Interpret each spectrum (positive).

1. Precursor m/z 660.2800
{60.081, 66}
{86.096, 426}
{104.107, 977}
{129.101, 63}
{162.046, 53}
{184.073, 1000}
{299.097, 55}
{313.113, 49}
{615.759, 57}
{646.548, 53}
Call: Low-mass fragments fit 104.107 C5H14NO+, 86.096 C5H12N+, 60.081 C3H10N+. Often a marker: 104.107 (choline); isomers are possible. Tentative formulas, best first: C37H42NO10+ 0.14. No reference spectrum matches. RT = 3.0 min

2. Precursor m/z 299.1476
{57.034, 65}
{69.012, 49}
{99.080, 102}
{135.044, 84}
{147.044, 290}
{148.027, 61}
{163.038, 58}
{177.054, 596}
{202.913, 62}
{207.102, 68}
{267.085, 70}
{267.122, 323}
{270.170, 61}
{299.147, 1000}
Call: Neutral losses: CH4O to 267.122. Low-mass fragments fit 99.080 C6H11O+, 57.034 C3H5O+. Tentative formulas, best first: C15H23O6+ 0.32. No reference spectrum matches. RT = 1.9 min

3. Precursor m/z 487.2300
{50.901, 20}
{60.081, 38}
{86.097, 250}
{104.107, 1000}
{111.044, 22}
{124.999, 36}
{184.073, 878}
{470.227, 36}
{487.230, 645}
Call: Low-mass fragments fit 104.107 C5H14NO+, 86.097 C5H12N+. Often a marker: 104.107 (choline); isomers are possible. Tentative formulas, best first: C26H32N4NaO4+ 0.08. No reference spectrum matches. RT = 3.8 min

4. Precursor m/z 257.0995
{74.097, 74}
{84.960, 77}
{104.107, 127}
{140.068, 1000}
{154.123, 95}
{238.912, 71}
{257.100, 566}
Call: Low-mass fragments fit 104.107 C5H14NO+, 74.097 C4H12N+. Formula: undetermined. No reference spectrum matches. RT = 1.0 min

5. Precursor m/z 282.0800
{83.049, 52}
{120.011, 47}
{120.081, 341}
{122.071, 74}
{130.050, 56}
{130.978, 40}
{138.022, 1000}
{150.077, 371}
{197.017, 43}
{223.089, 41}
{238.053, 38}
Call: Low-mass fragments fit 150.077 C6H8N5+, 130.050 C5H8NO3+, 120.081 C8H10N+, 83.049 C5H7O+. Often a marker: 120.081 (phenylalanine immonium); isomers are possible. Formula: undetermined. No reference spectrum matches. RT = 0.5 min

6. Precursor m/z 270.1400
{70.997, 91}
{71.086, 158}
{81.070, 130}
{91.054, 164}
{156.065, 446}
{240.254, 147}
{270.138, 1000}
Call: Formula: undetermined. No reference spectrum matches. RT = 3.3 min

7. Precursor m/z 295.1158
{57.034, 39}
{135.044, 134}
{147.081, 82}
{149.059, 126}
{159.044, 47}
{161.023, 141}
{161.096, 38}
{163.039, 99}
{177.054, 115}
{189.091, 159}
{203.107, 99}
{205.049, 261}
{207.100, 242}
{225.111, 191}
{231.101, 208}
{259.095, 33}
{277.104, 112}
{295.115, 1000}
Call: Neutral losses: H2O to 277.104, 2 H2O to 259.095, CH2O2 + H2O to 231.101, C6H10O4 to 149.059. Low-mass fragments fit 57.034 C3H5O+. Formula: undetermined. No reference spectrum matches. RT = 2.1 min

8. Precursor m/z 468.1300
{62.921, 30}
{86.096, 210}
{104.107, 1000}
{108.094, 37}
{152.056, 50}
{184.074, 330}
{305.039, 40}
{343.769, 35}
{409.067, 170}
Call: Low-mass fragments fit 104.107 C5H14NO+, 86.096 C5H12N+. Often a marker: 104.107 (choline); isomers are possible. Formula: undetermined. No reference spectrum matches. RT = 0.5 min

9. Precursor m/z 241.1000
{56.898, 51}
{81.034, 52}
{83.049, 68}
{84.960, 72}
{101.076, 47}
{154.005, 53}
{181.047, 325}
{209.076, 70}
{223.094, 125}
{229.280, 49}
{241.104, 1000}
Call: Low-mass fragments fit 83.049 C5H7O+, 81.034 C5H5O+. Formula: undetermined. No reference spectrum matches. RT = 2.6 min

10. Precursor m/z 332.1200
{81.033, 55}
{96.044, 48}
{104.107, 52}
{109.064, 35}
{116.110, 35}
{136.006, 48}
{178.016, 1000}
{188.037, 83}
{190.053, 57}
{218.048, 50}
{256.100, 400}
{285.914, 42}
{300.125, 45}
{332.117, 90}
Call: Low-mass fragments fit 104.107 C5H14NO+, 81.033 C5H5O+. Formula: undetermined. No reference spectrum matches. RT = 2.7 min

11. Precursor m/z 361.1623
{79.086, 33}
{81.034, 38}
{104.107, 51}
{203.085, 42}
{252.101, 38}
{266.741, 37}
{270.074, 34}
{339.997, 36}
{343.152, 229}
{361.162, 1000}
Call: Neutral losses: H2O to 343.152. Low-mass fragments fit 104.107 C5H14NO+, 81.034 C5H5O+. Often a marker: 104.107 (choline); isomers are possible. Tentative formulas, best first: C19H22N4NaO2+ 0.13. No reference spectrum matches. RT = 3.4 min

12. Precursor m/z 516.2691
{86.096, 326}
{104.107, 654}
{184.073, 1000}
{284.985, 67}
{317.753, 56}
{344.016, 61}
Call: A weak lead: LPC 17:5;O, C25H42NO8P, [M+H]+. Estimated probability 0.73. RT = 4.5 min.
Assigned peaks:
  184.073: C5H15NO4P+
  104.107: C5H14NO+
  86.096: C5H12N+

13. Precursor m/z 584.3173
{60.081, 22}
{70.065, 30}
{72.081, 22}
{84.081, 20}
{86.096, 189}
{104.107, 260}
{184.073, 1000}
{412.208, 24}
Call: Tentative composition C26H51NO11P+. This ion alone may not settle the call. Estimated probability 0.69. RT = 4.0 min.
Assigned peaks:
  184.073: C5H15NO4P+
  104.107: C5H14NO+
  86.096: C5H12N+

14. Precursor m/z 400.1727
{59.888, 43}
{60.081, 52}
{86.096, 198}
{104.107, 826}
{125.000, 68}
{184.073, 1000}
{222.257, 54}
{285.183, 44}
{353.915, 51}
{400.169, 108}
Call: A weak lead: LPC 7:1;O2, C15H30NO9P, [M+H]+. Estimated probability 0.70. RT = 0.9 min.
Assigned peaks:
  400.169: precursor
  285.183: C12H30O5P+
  184.073: C5H15NO4P+
  125.000: C2H6O4P+
  104.107: C5H14NO+
  86.096: C5H12N+
  60.081: C3H10N+

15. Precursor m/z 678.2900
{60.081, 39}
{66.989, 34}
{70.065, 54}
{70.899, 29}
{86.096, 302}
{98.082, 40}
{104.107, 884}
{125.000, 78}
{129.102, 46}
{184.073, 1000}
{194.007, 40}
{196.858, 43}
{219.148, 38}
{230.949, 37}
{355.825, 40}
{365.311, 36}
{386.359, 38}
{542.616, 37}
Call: Low-mass fragments fit 104.107 C5H14NO+, 86.096 C5H12N+, 70.065 C4H8N+. Often a marker: 104.107 (choline); isomers are possible. Formula: undetermined. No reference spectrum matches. RT = 3.1 min

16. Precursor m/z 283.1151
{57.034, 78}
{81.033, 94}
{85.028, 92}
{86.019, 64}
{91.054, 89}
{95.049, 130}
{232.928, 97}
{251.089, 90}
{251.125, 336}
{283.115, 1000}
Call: Neutral losses: CH4O to 251.089. Low-mass fragments fit 95.049 C6H7O+, 91.054 C7H7+, 85.028 C4H5O2+, 81.033 C5H5O+, 57.034 C3H5O+. Often a marker: 91.054 (benzyl or tropylium); isomers are possible. Formula: undetermined. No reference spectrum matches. RT = 2.9 min

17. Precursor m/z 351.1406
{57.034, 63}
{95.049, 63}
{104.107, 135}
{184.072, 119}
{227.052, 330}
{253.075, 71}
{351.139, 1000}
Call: Low-mass fragments fit 104.107 C5H14NO+, 57.034 C3H5O+. Often a marker: 104.107 (choline); isomers are possible. Formula: undetermined. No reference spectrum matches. RT = 3.6 min

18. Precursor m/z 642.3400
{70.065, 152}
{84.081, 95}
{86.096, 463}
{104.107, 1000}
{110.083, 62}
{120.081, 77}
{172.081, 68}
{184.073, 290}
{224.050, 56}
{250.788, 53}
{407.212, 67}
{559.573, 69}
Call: Low-mass fragments fit 120.081 C8H10N+, 104.107 C5H14NO+, 86.096 C5H12N+, 84.081 C5H10N+, 70.065 C4H8N+. Often a marker: 104.107 (choline), 70.065 (proline immonium); isomers are possible. Formula: undetermined. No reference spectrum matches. RT = 4.2 min

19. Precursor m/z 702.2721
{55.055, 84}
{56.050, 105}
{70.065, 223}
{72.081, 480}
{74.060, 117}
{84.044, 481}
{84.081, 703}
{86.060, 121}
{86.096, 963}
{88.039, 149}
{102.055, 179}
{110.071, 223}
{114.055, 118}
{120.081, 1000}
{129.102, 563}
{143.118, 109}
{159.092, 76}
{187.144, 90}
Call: Low-mass fragments fit 159.092 C10H11N2+, 143.118 C7H15N2O+, 129.102 C6H13N2O+, 120.081 C8H10N+, 114.055 C5H8NO2+, 110.071 C5H8N3+, 102.055 C4H8NO2+, 88.039 C3H6NO2+, 86.096 C5H12N+, 86.060 C4H8NO+, 84.081 C5H10N+, 84.044 C4H6NO+, 74.060 C3H8NO+, 72.081 C4H10N+, 70.065 C4H8N+, 56.050 C3H6N+, 55.055 C4H7+. Often a marker: 120.081 (phenylalanine immonium), 110.071 (histidine immonium), 84.081 (lysine or pipecolate immonium); isomers are possible. Formula: undetermined. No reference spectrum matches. RT = 4.2 min

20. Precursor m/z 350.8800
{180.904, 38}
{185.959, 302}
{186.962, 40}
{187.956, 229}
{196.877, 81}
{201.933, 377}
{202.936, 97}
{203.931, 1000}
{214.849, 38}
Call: Reads as inorganic or metal-containing ion. Estimated probability 0.65. RT = 0.2 min

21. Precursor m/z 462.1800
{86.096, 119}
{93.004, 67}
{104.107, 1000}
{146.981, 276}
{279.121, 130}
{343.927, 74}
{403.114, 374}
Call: Low-mass fragments fit 104.107 C5H14NO+, 86.096 C5H12N+. Often a marker: 104.107 (choline); isomers are possible. Formula: undetermined. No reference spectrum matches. RT = 2.0 min

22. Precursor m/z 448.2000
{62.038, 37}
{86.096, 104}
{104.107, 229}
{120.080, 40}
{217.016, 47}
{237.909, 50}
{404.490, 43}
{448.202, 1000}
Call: Low-mass fragments fit 120.080 C8H10N+, 104.107 C5H14NO+, 86.096 C5H12N+. Often a marker: 120.080 (phenylalanine immonium), 104.107 (choline), 86.096 (leucine or isoleucine immonium); isomers are possible. Formula: undetermined. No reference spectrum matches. RT = 3.0 min

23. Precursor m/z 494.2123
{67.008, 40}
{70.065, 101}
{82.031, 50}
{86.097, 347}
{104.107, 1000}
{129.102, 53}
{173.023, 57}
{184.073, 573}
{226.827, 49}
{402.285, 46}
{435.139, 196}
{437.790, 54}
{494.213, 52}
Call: Neutral losses: C3H9N to 435.139. Low-mass fragments fit 129.102 C6H13N2O+, 104.107 C5H14NO+, 86.097 C5H12N+, 70.065 C4H8N+. Often a marker: 104.107 (choline); isomers are possible. Tentative formulas, best first: C23H32N3O9+ 0.35. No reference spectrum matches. RT = 2.3 min

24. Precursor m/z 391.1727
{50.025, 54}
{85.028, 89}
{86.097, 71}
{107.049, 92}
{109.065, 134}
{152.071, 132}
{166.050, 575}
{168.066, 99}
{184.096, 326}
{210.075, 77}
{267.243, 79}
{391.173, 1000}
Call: Low-mass fragments fit 152.071 C8H10NO2+, 109.065 C7H9O+, 107.049 C7H7O+, 86.097 C5H12N+, 85.028 C4H5O2+. Formula: undetermined. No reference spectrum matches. RT = 3.2 min

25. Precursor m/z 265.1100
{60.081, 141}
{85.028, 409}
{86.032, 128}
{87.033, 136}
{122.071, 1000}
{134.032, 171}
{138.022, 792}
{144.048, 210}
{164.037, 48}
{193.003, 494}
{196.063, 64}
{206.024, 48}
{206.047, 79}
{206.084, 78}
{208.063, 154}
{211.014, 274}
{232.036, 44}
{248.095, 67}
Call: Tentative composition C12H17N4OS+. This scan alone may not settle the call. Estimated probability 0.73. RT = 0.3 min.
Assigned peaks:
  144.048: C6H10NOS+
  122.071: C6H8N3+
  60.081: C3H10N+

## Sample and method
Organism: Mus musculus
Mass spectrometer: Q Exactive
Study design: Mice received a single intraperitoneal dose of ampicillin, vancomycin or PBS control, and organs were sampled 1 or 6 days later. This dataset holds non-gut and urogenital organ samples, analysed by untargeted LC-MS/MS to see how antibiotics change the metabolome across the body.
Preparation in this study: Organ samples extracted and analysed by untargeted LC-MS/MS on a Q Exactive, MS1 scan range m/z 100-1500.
Sex: female
Project: ABX 3D Mouse Plates 22-28
Repository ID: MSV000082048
